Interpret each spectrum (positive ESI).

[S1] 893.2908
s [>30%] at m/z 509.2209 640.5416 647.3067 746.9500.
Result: Composition C38H53O24+; not identified further. This ion alone may not settle the call. Some main peaks are unassigned, so the spectrum may be mixed. It comes off at 2093 s. Energy setting: 35.

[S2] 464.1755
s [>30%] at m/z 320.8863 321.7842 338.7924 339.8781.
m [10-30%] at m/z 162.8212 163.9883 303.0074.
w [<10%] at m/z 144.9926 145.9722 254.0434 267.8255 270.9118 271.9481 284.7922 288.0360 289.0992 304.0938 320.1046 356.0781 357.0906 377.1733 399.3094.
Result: Composition C19H30NO12+; not identified further. This scan alone may not settle the call. Some main peaks are unassigned, so the spectrum may be mixed. It comes off at 2104 s. Energy setting: 35.

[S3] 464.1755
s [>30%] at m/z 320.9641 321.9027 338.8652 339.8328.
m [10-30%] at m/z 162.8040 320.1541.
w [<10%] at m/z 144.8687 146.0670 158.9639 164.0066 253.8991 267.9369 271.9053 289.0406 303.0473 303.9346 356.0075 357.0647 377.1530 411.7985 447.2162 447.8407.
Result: Composition C19H30NO12+; not identified further. This scan alone may not settle the call. Some main peaks are unassigned, so the spectrum may be mixed. It comes off at 2102 s. Energy setting: 35.

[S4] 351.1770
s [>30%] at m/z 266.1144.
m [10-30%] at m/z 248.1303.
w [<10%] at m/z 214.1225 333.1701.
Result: No formula scored well. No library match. It comes off at 2122 s. Energy setting: 35.

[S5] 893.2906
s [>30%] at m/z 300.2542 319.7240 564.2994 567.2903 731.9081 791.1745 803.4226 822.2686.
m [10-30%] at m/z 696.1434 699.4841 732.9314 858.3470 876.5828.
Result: Composition C38H53O24+; not identified further. This ion alone may not settle the call. Some main peaks are unassigned, so the spectrum may be mixed. It comes off at 2090 s. Energy setting: 35.

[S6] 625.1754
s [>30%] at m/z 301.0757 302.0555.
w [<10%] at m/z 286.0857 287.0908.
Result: Composition C28H33O16+; not identified further. It comes off at 2091 s. Energy setting: 35.

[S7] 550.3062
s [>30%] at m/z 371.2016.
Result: Composition C22H48NO14+; not identified further. This scan alone may not settle the call. It comes off at 2123 s. Energy setting: 35.

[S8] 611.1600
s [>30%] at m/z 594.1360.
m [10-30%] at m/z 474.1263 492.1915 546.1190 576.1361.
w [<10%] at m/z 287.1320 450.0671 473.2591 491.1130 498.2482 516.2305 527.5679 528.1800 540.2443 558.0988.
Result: Best ion formula, uncertain: C27H31O16+. This scan alone may not settle the call. It comes off at 2144 s. Energy setting: 35.

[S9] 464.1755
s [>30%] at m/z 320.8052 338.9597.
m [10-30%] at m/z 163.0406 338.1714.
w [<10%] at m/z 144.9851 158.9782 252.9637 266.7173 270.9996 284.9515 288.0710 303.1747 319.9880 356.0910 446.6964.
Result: Composition C19H30NO12+; not identified further. This scan alone may not settle the call. Some main peaks are unassigned, so the spectrum may be mixed. It comes off at 2099 s. Energy setting: 35.

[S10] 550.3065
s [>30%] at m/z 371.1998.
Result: Formula candidates: C26H50NO7P2+ (score 0.21, explains 100%). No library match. It comes off at 2099 s. Energy setting: 35.

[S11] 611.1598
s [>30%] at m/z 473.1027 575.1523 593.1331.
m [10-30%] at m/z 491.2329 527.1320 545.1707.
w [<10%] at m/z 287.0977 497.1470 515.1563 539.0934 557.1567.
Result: Best ion formula, uncertain: C27H31O16+. This scan alone may not settle the call. Some main peaks are unassigned, so the spectrum may be mixed. It comes off at 2130 s. Energy setting: 35.

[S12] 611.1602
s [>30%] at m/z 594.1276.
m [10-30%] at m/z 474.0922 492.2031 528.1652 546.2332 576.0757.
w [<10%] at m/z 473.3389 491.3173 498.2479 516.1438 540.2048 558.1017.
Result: Best ion formula, uncertain: C27H31O16+. This scan alone may not settle the call. It comes off at 2141 s. Energy setting: 35.

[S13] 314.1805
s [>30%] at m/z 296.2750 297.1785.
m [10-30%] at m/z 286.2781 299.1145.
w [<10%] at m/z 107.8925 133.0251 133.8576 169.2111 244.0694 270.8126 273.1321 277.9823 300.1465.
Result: Best ion formula, uncertain: C12H28NO8+. This ion alone may not settle the call. Some main peaks are unassigned, so the spectrum may be mixed. It comes off at 2135 s. Energy setting: 35.

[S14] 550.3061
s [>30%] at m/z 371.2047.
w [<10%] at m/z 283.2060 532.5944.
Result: Composition C22H48NO14+; not identified further. This scan alone may not settle the call. It comes off at 2125 s. Energy setting: 35.

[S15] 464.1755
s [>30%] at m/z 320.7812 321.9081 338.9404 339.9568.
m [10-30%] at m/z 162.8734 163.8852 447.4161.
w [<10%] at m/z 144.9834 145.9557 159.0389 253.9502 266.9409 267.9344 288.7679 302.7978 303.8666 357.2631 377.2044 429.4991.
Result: Composition C19H30NO12+; not identified further. This scan alone may not settle the call. Some main peaks are unassigned, so the spectrum may be mixed. It comes off at 2101 s. Energy setting: 35.

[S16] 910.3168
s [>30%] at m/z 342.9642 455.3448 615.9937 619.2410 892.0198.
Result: Composition C38H56NO24+; not identified further. This ion alone may not settle the call. It comes off at 2103 s. Energy setting: 35.

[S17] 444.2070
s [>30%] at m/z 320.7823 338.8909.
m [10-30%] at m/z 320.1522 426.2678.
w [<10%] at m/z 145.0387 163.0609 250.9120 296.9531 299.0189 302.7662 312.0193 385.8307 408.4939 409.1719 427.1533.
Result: Composition C17H34NO12+; not identified further. This scan alone may not settle the call. Some main peaks are unassigned, so the spectrum may be mixed. It comes off at 2153 s. Energy setting: 35.

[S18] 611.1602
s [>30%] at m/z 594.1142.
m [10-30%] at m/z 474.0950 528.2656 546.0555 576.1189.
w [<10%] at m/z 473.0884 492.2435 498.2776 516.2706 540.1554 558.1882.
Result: Best ion formula, uncertain: C27H31O16+. This scan alone may not settle the call. Some main peaks are unassigned, so the spectrum may be mixed. It comes off at 2142 s. Energy setting: 35.

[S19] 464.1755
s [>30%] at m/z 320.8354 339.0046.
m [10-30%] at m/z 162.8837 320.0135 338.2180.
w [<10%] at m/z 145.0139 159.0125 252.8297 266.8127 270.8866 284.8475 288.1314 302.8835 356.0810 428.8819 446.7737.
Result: Composition C19H30NO12+; not identified further. This scan alone may not settle the call. Some main peaks are unassigned, so the spectrum may be mixed. It comes off at 2100 s. Energy setting: 35.

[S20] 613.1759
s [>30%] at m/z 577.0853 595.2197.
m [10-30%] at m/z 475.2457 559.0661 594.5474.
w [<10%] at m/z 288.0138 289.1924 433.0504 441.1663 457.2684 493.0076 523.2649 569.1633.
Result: Best ion formula, uncertain: C27H33O16+. This scan alone may not settle the call. Some main peaks are unassigned, so the spectrum may be mixed. It comes off at 2091 s. Energy setting: 35.

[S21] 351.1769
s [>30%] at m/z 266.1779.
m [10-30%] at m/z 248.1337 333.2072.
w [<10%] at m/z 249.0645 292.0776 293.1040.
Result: Formula candidates: C15H31N2O3S2+ (score 0.27, explains 62%). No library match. It comes off at 2120 s. Energy setting: 35.

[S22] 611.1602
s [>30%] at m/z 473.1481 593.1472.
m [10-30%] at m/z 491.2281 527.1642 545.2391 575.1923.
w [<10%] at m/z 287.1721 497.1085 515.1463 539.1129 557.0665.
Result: Best ion formula, uncertain: C27H31O16+. It comes off at 2131 s. Energy setting: 35.

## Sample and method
Listed for the study as a whole: Petroselinum crispum, blank sample
Instrument: LTQ-FT (Thermo Fisher Scientific)
Sample metadata: organism: Petroselinum crispum; treatment: greenhouse grown; cultivar: Paramount
Dataset: LC-MS analysis of parsley
Repository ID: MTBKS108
